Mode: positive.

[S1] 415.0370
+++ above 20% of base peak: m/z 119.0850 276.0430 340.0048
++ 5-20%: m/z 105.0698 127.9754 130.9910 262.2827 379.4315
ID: Losses from the precursor: C2H5NO2 to 340.0048. Low-mass fragments fit 119.0850 C9H11+, 105.0698 C8H9+. Retention time: 14.5 min.

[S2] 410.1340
+++ above 20% of base peak: m/z 219.0566 [C12H12O2P+ (C11H13NS lost)] 337.0448
++ 5-20%: m/z 194.8141 197.0413 201.0463 336.0602
ID: Ion formula probably C23H25NO2PS+. Retention time: 14.5 min.

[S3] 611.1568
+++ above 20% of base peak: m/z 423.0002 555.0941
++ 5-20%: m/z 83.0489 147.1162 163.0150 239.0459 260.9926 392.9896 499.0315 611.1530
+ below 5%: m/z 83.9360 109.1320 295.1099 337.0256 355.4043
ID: Low-mass fragments fit 147.1162 C11H15+, 83.0489 C5H7O+. Retention time: 14.6 min.

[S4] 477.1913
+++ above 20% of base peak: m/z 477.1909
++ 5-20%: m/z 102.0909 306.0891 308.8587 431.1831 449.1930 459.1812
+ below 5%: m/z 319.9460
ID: Ion formula probably C28H29O7+. Retention time: 14.6 min.

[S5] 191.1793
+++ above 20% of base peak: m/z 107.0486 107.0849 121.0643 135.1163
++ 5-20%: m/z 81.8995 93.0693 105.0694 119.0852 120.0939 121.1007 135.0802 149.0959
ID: Ion formula probably C14H23+. This spectrum alone may not be enough to confirm it. Much of the strong signal is not assigned to this ion. Retention time: 14.6 min.

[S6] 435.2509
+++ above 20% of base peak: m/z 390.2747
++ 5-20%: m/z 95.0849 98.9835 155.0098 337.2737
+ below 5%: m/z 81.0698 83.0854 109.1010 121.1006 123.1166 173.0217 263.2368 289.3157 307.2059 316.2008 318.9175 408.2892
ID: Composition C21H40O7P+; not identified further. Much of the strong signal is not assigned to this ion. Retention time: 14.7 min.

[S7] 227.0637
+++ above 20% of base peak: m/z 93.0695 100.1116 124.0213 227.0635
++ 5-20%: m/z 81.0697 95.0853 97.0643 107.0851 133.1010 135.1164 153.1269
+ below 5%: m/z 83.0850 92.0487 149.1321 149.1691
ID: Ion formula probably C13H11N2S+. Retention time: 14.8 min.

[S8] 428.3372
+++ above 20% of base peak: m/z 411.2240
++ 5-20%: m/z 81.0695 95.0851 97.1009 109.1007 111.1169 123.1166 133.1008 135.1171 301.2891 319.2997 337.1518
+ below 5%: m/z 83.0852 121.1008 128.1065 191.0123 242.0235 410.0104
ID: Ion formula probably C24H46NO5+. Much of the strong signal is not assigned to this ion. Retention time: 14.9 min.

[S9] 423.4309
+++ above 20% of base peak: m/z 84.0803 [C5H10N+] 123.1162 [C9H15+] 284.2946 [C18H38NO+ (C9H17N lost)] 350.3406 [C23H44NO+ (C4H11N lost)]
++ 5-20%: m/z 140.1424 [C9H18N+] 379.1456 406.4032 [C27H52NO+ (NH3 lost)] 423.4318 [C27H55N2O+ precursor]
+ below 5%: m/z 129.0675
ID: Likely N-(2,2,6,6-tetramethylpiperidin-4-yl)octadecanamide, CCCCCCCCCCCCCCCCCC(=O)NC1CC(C)(C)NC(C)(C)C1 or a close isomer (C27H54N2O, [M+H]+). Class: Fatty Acyls. Retention time: 15.0 min.
Structure candidates for C27H54N2O [M+H]+, most likely first: N-(2,2,6,6-tetramethylpiperidin-4-yl)octadecanamide, CCCCCCCCCCCCCCCCCC(=O)NC1CC(C)(C)NC(C)(C)C1 (0.72); none of these (0.28)

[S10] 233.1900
+++ above 20% of base peak: m/z 217.1582 [C15H21O+ (CH4 lost)] 233.1898 [C16H25O+ precursor]
++ 5-20%: m/z 201.1271
+ below 5%: m/z 93.0561 161.0954 [C11H13O+ (C5H12 lost)]
ID: Ion C16H25O+, likely [M+H]+ of C16H24O; structure open. Retention time: 15.0 min.

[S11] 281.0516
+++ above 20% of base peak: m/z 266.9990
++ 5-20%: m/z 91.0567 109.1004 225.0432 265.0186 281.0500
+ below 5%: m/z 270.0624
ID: Likely siloxane background ion. Retention time: 15.1 min.

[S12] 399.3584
+++ above 20% of base peak: m/z 297.2977 311.2941 [C20H39O2+ (C3H8N2O lost)]
++ 5-20%: m/z 296.2944 [C19H38NO+ (C4H9NO2 lost)]
+ below 5%: m/z 297.2637 311.2527 341.8665
ID: Ion C23H47N2O3+, likely [M+H]+ of C23H46N2O3; structure open. Retention time: 15.2 min.
Structure candidates for C23H46N2O3 [M+H]+, most likely first: pendecamaine, CCCCCCCCCCCCCCCC(=O)NCCC[N+](C)(C)CC(=O)[O-] (0.30); none of these (0.70)

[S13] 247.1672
+++ above 20% of base peak: m/z 124.0865 [C6H10N3+ (C6H9N3 lost)]
++ 5-20%: m/z 135.0802 135.9894 148.0868 [C8H10N3+ (C4H9N3 lost)] 163.1124 173.0960 191.1047 243.7648
ID: Composition C12H19N6+; not identified further. This scan alone may not settle the call. Retention time: 15.2 min.

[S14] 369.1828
+++ above 20% of base peak: m/z 83.0487 [C5H7O+] 175.0151 [C6H8O4P+ (C13H22O lost)] 227.0467 [C10H12O4P+ (C9H18O lost)] 257.0574 [C11H14O5P+ (C8H16 lost)] 313.1201
++ 5-20%: m/z 105.0695 [C8H9+] 147.1164 [C11H15+] 324.3260 366.7839
ID: Ion formula probably C19H30O5P+. Retention time: 15.3 min.
Structure candidates for C19H29O5P [M+H]+, most likely first: CC(C)(C)c1ccc(OP2(=O)OCC3(COC3)CO2)c(C(C)(C)C)c1 (in silico) (0.14); none of these (0.86)

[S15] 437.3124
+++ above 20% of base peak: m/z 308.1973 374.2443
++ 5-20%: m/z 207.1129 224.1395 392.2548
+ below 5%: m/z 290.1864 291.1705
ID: Candidate ion formulas, none certain: C23H41N4O4+ 0.23. Retention time: 15.3 min.

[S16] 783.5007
+++ above 20% of base peak: m/z 308.1967 [C16H26N3O3+] 374.2437
++ 5-20%: m/z 207.1128 [C11H15N2O2+] 392.2540 [C21H34N3O4+]
+ below 5%: m/z 184.0730 224.1391 290.1861 374.1877
ID: Ion formula probably C42H67N6O8+. Another ion of the same compound would help confirm this. Retention time: 15.3 min.

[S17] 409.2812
+++ above 20% of base peak: m/z 308.1967 [C16H26N3O3+ (C5H11NO lost)] 374.2439
++ 5-20%: m/z 207.1125 [C11H15N2O2+] 224.1389 [C11H18N3O2+ (C10H19NO2 lost)]
+ below 5%: m/z 290.1852 291.1693 392.2548
ID: Ion formula probably C21H37N4O4+. Retention time: 15.3 min.

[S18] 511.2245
+++ above 20% of base peak: m/z 119.0851 [C9H11+] 215.0466 [C9H12O4P+] 393.1467 [C27H21O3+ (C2H15O3P lost)]
++ 5-20%: m/z 83.0488 [C5H7O+] 91.0537 [C7H7+] 175.0150 [C6H8O4P+] 275.0681 293.0941 315.1002 [C21H15O3+ (C8H21O3P lost)] 333.1255 433.1784
+ below 5%: m/z 101.0592 [C5H9O2+] 181.0259 187.0152 227.0454 255.0780 [C12H16O4P+] 393.2013 511.2290
ID: Ion formula probably C29H36O6P+. Retention time: 15.3 min.
Structure candidates for C29H35O6P [M+H]+, most likely first: CC(C)(c1ccccc1)c1ccc(OP2(=O)OCC(CO)(CO)CO2)c(C(C)(C)c2ccccc2)c1 (in silico) (0.10); none of these (0.90)

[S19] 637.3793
+++ above 20% of base peak: m/z 85.0280 [C4H5O2+] 97.0280 [C5H5O2+] 313.2737 [C19H37O3+]
++ 5-20%: m/z 81.0694 [C6H9+] 91.0386 [C3H7O3+] 95.0851 [C7H11+] 109.0284 [C6H5O2+] 109.1006 [C8H13+] 123.1164 [C9H15+] 127.0384 [C6H7O3+] 145.0496 [C6H9O4+] 183.0646 [C9H11O4+] 239.2370 [C16H31O+] 257.2471 [C16H33O2+] 313.2363 [C18H33O4+]
+ below 5%: m/z 97.1006 [C7H13+] 115.0390 [C5H7O3+] 213.8887
ID: Ion formula probably C31H57O13+. Retention time: 15.3 min.

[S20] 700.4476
+++ above 20% of base peak: m/z 239.2366 [C16H31O+] 313.2737 [C19H37O3+]
++ 5-20%: m/z 95.0850 [C7H11+] 257.2467 [C16H33O2+]
+ below 5%: m/z 86.9258 109.1015 [C8H13+]
ID: Ion formula probably C33H66NO14+. Retention time: 15.3 min.

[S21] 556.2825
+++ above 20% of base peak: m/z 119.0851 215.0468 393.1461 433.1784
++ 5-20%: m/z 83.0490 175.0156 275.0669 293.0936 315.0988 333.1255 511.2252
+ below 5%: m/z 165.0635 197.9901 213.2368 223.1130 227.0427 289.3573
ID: Low-mass fragments fit 119.0851 C9H11+, 83.0490 C5H7O+. Retention time: 15.3 min.

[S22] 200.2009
+++ above 20% of base peak: m/z 88.0753 [C4H10NO+ (C8H16 lost)] 102.0909 [C5H12NO+ (C7H14 lost)] 200.2008 [C12H26NO+ precursor]
++ 5-20%: m/z 83.0853 [C6H11+ (C6H15NO lost)] 116.1066 [C6H14NO+ (C6H12 lost)] 130.1224 [C7H16NO+ (C5H10 lost)]
+ below 5%: m/z 81.0697 83.0486 85.0642 85.1006 86.0597 95.0851 [C7H11+ (C5H15NO lost)] 97.1008 100.0753 144.1379 158.1536
ID: Likely Dodecanamide, CCCCCCCCCCCC(N)=O or a close isomer (C12H25NO, [M+H]+). Retention time: 15.4 min.
Structure candidates for C12H25NO [M+H]+, most likely first: Dodecanamide, CCCCCCCCCCCC(N)=O (0.82); none of these (0.18)

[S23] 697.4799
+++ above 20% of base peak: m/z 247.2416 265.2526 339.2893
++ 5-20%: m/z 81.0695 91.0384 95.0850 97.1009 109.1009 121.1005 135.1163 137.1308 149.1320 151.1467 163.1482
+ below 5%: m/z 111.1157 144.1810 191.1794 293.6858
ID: Low-mass fragments fit 149.1320 C11H17+, 135.1163 C10H15+, 121.1005 C9H13+, 109.1009 C8H13+, 97.1009 C7H13+, 95.0850 C7H11+, 91.0384 C3H7O3+, 81.0695 C6H9+. Retention time: 15.4 min.

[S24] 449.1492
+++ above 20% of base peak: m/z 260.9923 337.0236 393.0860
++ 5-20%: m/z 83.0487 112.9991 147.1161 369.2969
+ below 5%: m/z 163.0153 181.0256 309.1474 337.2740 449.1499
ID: Ion C19H31O8P2+, likely [M+H]+ of C19H30O8P2; structure open. Retention time: 15.4 min.

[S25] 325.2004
+++ above 20% of base peak: m/z 209.1169 [C12H17O3+ (C6H12O2 lost)]
++ 5-20%: m/z 95.0850 [C7H11+] 119.0851 [C9H11+] 121.1000 [C9H13+] 153.0535 [C8H9O3+ (C10H20O2 lost)] 181.1213 [C11H17O2+ (C7H12O3 lost)] 191.1061 [C12H15O2+ (C6H14O3 lost)] 219.1000 237.1115 [C13H17O4+ (C5H12O lost)]
ID: Ion C18H29O5+, likely [M+H]+ of C18H28O5; structure open. Retention time: 15.5 min.

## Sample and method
Source: Sorghum bicolor
Acquired on: Orbitrap Fusion
This injection: method: HSS T3 reversed-phase LC, positive ESI, Orbitrap Fusion; strain: accession PI29; material: root
Dataset: Sorghum Root Metabolomics
Keywords: Sorghum, root, plant
MassIVE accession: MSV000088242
